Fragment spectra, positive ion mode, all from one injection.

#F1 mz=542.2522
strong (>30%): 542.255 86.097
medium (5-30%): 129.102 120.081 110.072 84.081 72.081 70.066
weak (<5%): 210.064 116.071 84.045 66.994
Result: By mass alone: 120.081 C8H10N+, 116.071 C5H10NO2+, 110.072 C5H8N3+, 86.097 C5H12N+, 84.081 C5H10N+, 84.045 C4H6NO+, 72.081 C4H10N+, 70.066 C4H8N+. Commonly read as 120.081 (phenylalanine immonium), 110.072 (histidine immonium), 86.097 (leucine or isoleucine immonium), though other structures fit. Eluted at 258 s.

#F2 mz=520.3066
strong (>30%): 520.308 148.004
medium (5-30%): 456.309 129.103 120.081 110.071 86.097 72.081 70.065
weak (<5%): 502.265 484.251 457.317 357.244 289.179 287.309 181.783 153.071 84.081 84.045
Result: C27H47NNaO5S+; most likely C27H47NO5S as [M+Na]+. No structure assigned. Estimated probability 0.78. Eluted at 260 s.
Chance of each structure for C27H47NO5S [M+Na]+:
CC1CCC2(C)C(C1)CC(O)C1C2CCC2(C)C(C(C)CCC(=O)NCCS(=O)(=O)O)CCC12 0.08
CC(CCC(=O)NCCS(=O)(=O)O)C1CCC2C1(C)CCC1C3(C)CCCCC3CC(O)C12C 0.07
COC1CCC2(C)C(CCC3C2CCC2(C)C(C(C)CCC(=O)NCCS(=O)(=O)O)CCC32)C1 (in silico) 0.07
CC(CCCC(=O)NCCS(=O)(=O)O)C1CCC2C3CCC4CC(O)CCC4(C)C3CCC12C (in silico) 0.04
CC(CC(C)C1CCC2C3CCC4CC(O)CCC4(C)C3CCC12C)C(=O)NCCS(=O)(=O)O 0.04
none of these 0.70
Peak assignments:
520.308 = C27H47NNaO5S+ (precursor)
456.309 = C26H43NNaO4+ (CH4OS lost)
357.244 = C18H38NaO3S+ (C9H9NO2 lost)
289.179 = C18H25O3+
153.071 = C7H14NaS+
120.081 = C8H10N+
86.097 = C5H12N+
84.081 = C5H10N+
84.045 = C4H6NO+
72.081 = C4H10N+
70.065 = C4H8N+

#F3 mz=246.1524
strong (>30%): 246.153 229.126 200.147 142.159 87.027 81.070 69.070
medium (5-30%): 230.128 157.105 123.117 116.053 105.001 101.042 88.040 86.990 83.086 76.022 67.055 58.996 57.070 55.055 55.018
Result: Likely 2-octyl-1,3-thiazolidine-4-carboxylic acid, CCCCCCCCC1NC(C(=O)O)CS1 (C12H23NO2S, [M+H]+). Class: Carboxylic acids and derivatives. Estimated probability 0.70. Eluted at 262 s.
Chance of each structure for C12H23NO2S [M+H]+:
2-octyl-1,3-thiazolidine-4-carboxylic acid, CCCCCCCCC1NC(C(=O)O)CS1 0.70
none of these 0.30
Peak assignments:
246.153 = C12H24NO2S+ (precursor)
229.126 = C12H21O2S+ (NH3 lost)
200.147 = C11H22NS+ (CH2O2 lost)
157.105 = C9H17S+ (C3H7NO2 lost)
142.159 = C9H20N+ (C3H4O2S lost)
123.117 = C9H15+ (C3H9NO2S lost)
116.053 = C5H10NS+ (C7H14O2 lost)
105.001 = C3H5O2S+ (C9H19N lost)
101.042 = C5H9S+ (C7H15NO2 lost)
88.040 = C3H6NO2+ (C9H18S lost)
87.027 = C4H7S+ (C8H17NO2 lost)
86.990 = C3H3OS+ (C9H21NO lost)
83.086 = C6H11+ (C6H13NO2S lost)
81.070 = C6H9+ (C6H15NO2S lost)
76.022 = C2H6NS+ (C10H18O2 lost)
69.070 = C5H9+ (C7H15NO2S lost)
67.055 = C5H7+ (C7H17NO2S lost)
58.996 = C2H3S+ (C10H21NO2 lost)
57.070 = C4H9+ (C8H15NO2S lost)
55.055 = C4H7+ (C8H17NO2S lost)
55.018 = C3H3O+ (C9H21NOS lost)

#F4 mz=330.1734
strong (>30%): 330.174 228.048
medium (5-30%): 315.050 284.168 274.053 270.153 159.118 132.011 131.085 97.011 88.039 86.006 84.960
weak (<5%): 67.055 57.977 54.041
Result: Ion formula probably C16H28NO4S+. This scan alone may not settle the call. Eluted at 262 s.

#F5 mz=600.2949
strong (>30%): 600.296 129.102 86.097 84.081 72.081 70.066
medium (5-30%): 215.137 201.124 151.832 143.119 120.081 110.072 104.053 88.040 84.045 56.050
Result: By mass alone: 120.081 C8H10N+, 110.072 C5H8N3+, 88.040 C3H6NO2+, 86.097 C5H12N+, 84.081 C5H10N+, 84.045 C4H6NO+, 72.081 C4H10N+, 70.066 C4H8N+, 56.050 C3H6N+. Commonly read as 86.097 (leucine or isoleucine immonium), 84.081 (lysine or pipecolate immonium), 70.066 (proline immonium), though other structures fit. Tentative formulas, best first: C28H46N3O9S+ (score 0.22, explains 89%). Eluted at 265 s.

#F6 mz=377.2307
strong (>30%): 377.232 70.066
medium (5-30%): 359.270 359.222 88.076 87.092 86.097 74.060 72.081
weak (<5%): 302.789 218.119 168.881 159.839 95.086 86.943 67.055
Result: By mass alone: 95.086 C7H11+, 88.076 C4H10NO+, 87.092 C4H11N2+, 86.097 C5H12N+, 74.060 C3H8NO+, 72.081 C4H10N+, 70.066 C4H8N+, 67.055 C5H7+. Commonly read as 70.066 (proline immonium), though other structures fit. Eluted at 266 s.

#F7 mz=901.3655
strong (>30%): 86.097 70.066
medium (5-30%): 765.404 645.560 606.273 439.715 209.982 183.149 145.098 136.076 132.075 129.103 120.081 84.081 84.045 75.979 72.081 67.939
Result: Ion formula probably C48H54N4NaO12+. This ion alone may not settle the call. Estimated probability 0.68. Eluted at 266 s.
Peak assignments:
606.273 = C38H37N3NaO3+
183.149 = C10H19N2O+
136.076 = C8H10NO+
120.081 = C8H10N+
86.097 = C5H12N+
84.081 = C5H10N+
84.045 = C4H6NO+
72.081 = C4H10N+
70.066 = C4H8N+

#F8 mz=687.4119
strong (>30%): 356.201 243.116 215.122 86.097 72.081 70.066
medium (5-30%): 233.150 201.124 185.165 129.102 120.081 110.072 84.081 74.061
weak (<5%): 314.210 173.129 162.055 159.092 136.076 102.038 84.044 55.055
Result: By mass alone: 120.081 C8H10N+, 110.072 C5H8N3+, 86.097 C5H12N+, 84.081 C5H10N+, 74.061 C3H8NO+, 72.081 C4H10N+, 70.066 C4H8N+. Commonly read as 86.097 (leucine or isoleucine immonium), 70.066 (proline immonium), though other structures fit. Eluted at 266 s.

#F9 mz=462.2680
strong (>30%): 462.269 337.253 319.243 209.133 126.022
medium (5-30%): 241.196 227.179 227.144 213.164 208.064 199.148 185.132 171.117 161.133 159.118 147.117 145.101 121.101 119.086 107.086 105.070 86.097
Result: Ion formula probably C26H40NO4S+. Estimated probability 0.64. Eluted at 267 s.
Peak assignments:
462.269 = C26H40NO4S+ (precursor)
337.253 = C24H33O+ (C2H7NO3S lost)
319.243 = C24H31+ (C2H9NO4S lost)
241.196 = C18H25+
227.179 = C17H23+
227.144 = C16H19O+
213.164 = C16H21+
209.133 = C16H17+
208.064 = C7H14NO4S+
199.148 = C15H19+
185.132 = C14H17+
171.117 = C13H15+
161.133 = C12H17+
159.118 = C12H15+
147.117 = C11H15+
145.101 = C11H13+
126.022 = C2H8NO3S+
121.101 = C9H13+
119.086 = C9H11+
107.086 = C8H11+
105.070 = C8H9+
86.097 = C5H12N+

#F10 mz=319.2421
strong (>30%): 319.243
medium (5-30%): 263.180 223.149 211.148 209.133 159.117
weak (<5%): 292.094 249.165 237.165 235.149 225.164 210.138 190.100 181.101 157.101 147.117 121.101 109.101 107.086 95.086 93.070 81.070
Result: Ion formula probably C24H31+. This scan alone may not settle the call. Estimated probability 0.74. Eluted at 269 s.
Peak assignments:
319.243 = C24H31+ (precursor)
263.180 = C20H23+ (C4H8 lost)
249.165 = C19H21+ (C5H10 lost)
237.165 = C18H21+ (C6H10 lost)
235.149 = C18H19+ (C6H12 lost)
225.164 = C17H21+ (C7H10 lost)
223.149 = C17H19+ (C7H12 lost)
211.148 = C16H19+ (C8H12 lost)
209.133 = C16H17+ (C8H14 lost)
181.101 = C14H13+ (C10H18 lost)
159.117 = C12H15+ (C12H16 lost)
157.101 = C12H13+ (C12H18 lost)
147.117 = C11H15+ (C13H16 lost)
121.101 = C9H13+ (C15H18 lost)
109.101 = C8H13+
107.086 = C8H11+
95.086 = C7H11+
93.070 = C7H9+
81.070 = C6H9+

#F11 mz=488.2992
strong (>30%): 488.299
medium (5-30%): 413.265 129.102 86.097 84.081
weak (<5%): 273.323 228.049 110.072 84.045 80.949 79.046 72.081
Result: Likely glycocholic acid, CC(CCC(=O)NCC(=O)O)C1CCC2C3C(O)CC4CC(O)CCC4(C)C3CC(O)C12C or a close isomer (C26H43NO6, [M+Na]+). This scan alone may not settle the call. Estimated probability 0.72. Eluted at 270 s.
Chance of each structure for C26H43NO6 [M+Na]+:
CC(CCC(=O)NCC(=O)O)C1CCC2C3CC(O)C4CC(O)CCC4(C)C3CC(O)C12C 0.11
glycocholic acid, CC(CCC(=O)NCC(=O)O)C1CCC2C3C(O)CC4CC(O)CCC4(C)C3CC(O)C12C 0.08
glycohyocholic acid, CC(CCC(=O)NCC(=O)O)C1CCC2C3C(O)C(O)C4CC(O)CCC4(C)C3CCC12C 0.07
CC(CCC(=O)NCC(=O)O)C1CCC2C3(O)CCC4CC(O)CCC4(C)C3CC(O)C12C 0.06
none of these 0.68
Peak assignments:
488.299 = C26H43NNaO6+ (precursor)
413.265 = C24H38NaO4+ (C2H5NO2 lost)
228.049 = C7H11NNaO6+
86.097 = C5H12N+
84.081 = C5H10N+
84.045 = C4H6NO+
72.081 = C4H10N+

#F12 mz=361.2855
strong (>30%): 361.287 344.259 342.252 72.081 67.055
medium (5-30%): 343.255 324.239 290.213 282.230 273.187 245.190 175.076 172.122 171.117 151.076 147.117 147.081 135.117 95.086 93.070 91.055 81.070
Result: Ion formula probably C22H37N2O2+. Estimated probability 0.54. Eluted at 273 s.
Peak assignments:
361.287 = C22H37N2O2+ (precursor)
344.259 = C22H34NO2+ (NH3 lost)
290.213 = C18H28NO2+ (C4H9N lost)
245.190 = C17H25O+ (C5H12N2O lost)
175.076 = C11H11O2+ (C11H26N2 lost)
171.117 = C13H15+ (C9H22N2O2 lost)
151.076 = C9H11O2+
147.117 = C11H15+
147.081 = C10H11O+
135.117 = C10H15+
95.086 = C7H11+
93.070 = C7H9+
91.055 = C7H7+
81.070 = C6H9+
72.081 = C4H10N+
67.055 = C5H7+

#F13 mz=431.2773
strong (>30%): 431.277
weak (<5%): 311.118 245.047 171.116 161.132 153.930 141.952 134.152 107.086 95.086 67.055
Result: C24H40NaO5+; most likely C24H40O5 as [M+Na]+. No structure assigned. This scan alone may not settle the call. Estimated probability 0.80. Eluted at 275 s.
Chance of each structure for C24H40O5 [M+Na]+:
cholic acid, CC(CCC(=O)O)C1CCC2C3C(O)CC4CC(O)CCC4(C)C3CC(O)C12C 0.18
CC(C(=O)OCCO)C1CCC2C3C(O)CC4CC(O)CCC4(C)C3CCC12C 0.04
3alpha,11beta,12beta-Trihydroxy-5beta-cholan-24-oic Acid, CC(CCC(=O)O)C1CCC2C3CCC4CC(O)CCC4(C)C3C(O)C(O)C12C 0.03
6a,12a-Dihydroxylithocholic acid, CC(CCC(=O)O)C1CCC2C3CC(O)C4CC(O)CCC4(C)C3CC(O)C12C 0.03
1,3,12-Trihydroxycholan-24-oic acid, CC(CCC(=O)O)C1CCC2C3CCC4CC(O)CC(O)C4(C)C3CC(O)C12C 0.03
none of these 0.69
Peak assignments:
431.277 = C24H40NaO5+ (precursor)
161.132 = C12H17+
107.086 = C8H11+
95.086 = C7H11+
67.055 = C5H7+

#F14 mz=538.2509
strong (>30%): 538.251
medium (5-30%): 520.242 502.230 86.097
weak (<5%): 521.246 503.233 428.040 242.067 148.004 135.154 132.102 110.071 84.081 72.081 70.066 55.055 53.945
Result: Neutral losses: H2O to 520.242, 2 H2O to 502.230. By mass alone: 132.102 C6H14NO2+, 110.071 C5H8N3+, 86.097 C5H12N+, 84.081 C5H10N+, 72.081 C4H10N+, 70.066 C4H8N+. Commonly read as 86.097 (leucine or isoleucine immonium), though other structures fit. Eluted at 275 s.

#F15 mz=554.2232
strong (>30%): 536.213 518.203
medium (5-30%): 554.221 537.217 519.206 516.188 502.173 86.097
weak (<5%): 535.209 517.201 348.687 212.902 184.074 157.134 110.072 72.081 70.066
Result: Neutral losses: H2O to 536.213, 2 H2O to 518.203. By mass alone: 86.097 C5H12N+. Eluted at 276 s.

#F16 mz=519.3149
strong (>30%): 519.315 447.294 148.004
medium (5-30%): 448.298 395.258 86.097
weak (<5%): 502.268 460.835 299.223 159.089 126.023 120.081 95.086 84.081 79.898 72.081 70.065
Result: Tentatively CCCCCCCOCCOCCOCCOCCOCCOCCOCCOCCC(=O)O (C24H48O10, [M+Na]+). This scan alone may not settle the call. Estimated probability 0.58. Eluted at 278 s.
Chance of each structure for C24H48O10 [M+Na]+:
CCCCCCCOCCOCCOCCOCCOCCOCCOCCOCCC(=O)O 0.58
none of these 0.42
Peak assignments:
519.315 = C24H48NaO10+ (precursor)
447.294 = C21H44NaO8+ (C3H4O2 lost)

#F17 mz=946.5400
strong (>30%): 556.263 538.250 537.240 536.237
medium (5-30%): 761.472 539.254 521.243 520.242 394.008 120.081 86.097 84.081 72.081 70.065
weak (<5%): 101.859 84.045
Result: By mass alone: 120.081 C8H10N+, 86.097 C5H12N+, 84.081 C5H10N+, 72.081 C4H10N+, 70.065 C4H8N+. Commonly read as 86.097 (leucine or isoleucine immonium), 70.065 (proline immonium), though other structures fit. Eluted at 279 s.

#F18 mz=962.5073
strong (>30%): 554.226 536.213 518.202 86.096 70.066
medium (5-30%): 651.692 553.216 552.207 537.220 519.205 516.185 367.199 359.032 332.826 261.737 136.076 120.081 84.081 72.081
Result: By mass alone: 136.076 C8H10NO+, 120.081 C8H10N+, 86.096 C5H12N+, 84.081 C5H10N+, 72.081 C4H10N+, 70.066 C4H8N+. Commonly read as 86.096 (leucine or isoleucine immonium), 70.066 (proline immonium), though other structures fit. Eluted at 279 s.

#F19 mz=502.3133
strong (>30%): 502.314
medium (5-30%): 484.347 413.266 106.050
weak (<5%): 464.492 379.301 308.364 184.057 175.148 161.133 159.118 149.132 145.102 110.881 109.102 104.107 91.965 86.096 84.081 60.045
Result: Ion formula probably C27H45NNaO6+. This scan alone may not settle the call. Estimated probability 0.83. Eluted at 280 s.
Chance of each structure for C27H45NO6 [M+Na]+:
Ala-CA, CC(NC(=O)CCC(C)C1CCC2C3C(O)CC4CC(O)CCC4(C)C3CC(O)C12C)C(=O)O 0.08
COC(=O)CNC(=O)CCC(C)C1CCC2C3C(O)CC4CC(O)CCC4(C)C3CC(O)C12C (in silico) 0.03
none of these 0.89
Peak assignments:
502.314 = C27H45NNaO6+ (precursor)
413.266 = C24H38NaO4+ (C3H7NO2 lost)
175.148 = C13H19+
161.133 = C12H17+
159.118 = C12H15+
149.132 = C11H17+
145.102 = C11H13+
109.102 = C8H13+
106.050 = C3H8NO3+
104.107 = C5H14NO+
86.096 = C5H12N+
84.081 = C5H10N+
60.045 = C2H6NO+

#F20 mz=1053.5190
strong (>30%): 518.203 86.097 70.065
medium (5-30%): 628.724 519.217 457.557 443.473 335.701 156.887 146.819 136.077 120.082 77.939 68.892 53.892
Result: By mass alone: 86.097 C5H12N+, 70.065 C4H8N+. Commonly read as 86.097 (leucine or isoleucine immonium), 70.065 (proline immonium), though other structures fit. Eluted at 283 s.

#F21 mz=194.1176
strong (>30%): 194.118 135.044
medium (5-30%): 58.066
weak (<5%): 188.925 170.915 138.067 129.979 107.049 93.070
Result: Tentatively (4-carboxyphenyl)methyl-trimethylazanium, C[N+](C)(C)Cc1ccc(C(=O)O)cc1 (C11H16NO2, [M]+). Estimated probability 0.57. Eluted at 284 s.
Chance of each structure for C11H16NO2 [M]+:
(4-carboxyphenyl)methyl-trimethylazanium, C[N+](C)(C)Cc1ccc(C(=O)O)cc1 0.57
(3-carboxyphenyl)methyl-trimethylazanium, C[N+](C)(C)Cc1cccc(C(=O)O)c1 0.06
none of these 0.37
Peak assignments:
194.118 = C11H16NO2+ (precursor)
135.044 = C8H7O2+ (C3H9N lost)
58.066 = C3H8N+ (C8H8O2 lost)

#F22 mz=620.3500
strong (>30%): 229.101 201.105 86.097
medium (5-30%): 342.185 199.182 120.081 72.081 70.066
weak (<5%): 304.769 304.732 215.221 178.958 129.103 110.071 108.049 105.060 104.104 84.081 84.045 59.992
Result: By mass alone: 120.081 C8H10N+, 86.097 C5H12N+, 72.081 C4H10N+, 70.066 C4H8N+. Commonly read as 86.097 (leucine or isoleucine immonium), though other structures fit. Eluted at 286 s.

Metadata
Sample origin: Mus musculus
Mass spectrometer: Q Exactive
Study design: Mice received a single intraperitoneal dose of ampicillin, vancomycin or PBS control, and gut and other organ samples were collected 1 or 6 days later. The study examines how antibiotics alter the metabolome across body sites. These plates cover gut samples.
Sample metadata: method: reverse phase C18, positive ESI, Q Exactive; extract: methanol-water (1:1); material: jejunum
Study: ABX 3D Mouse Plates 1-16
MassIVE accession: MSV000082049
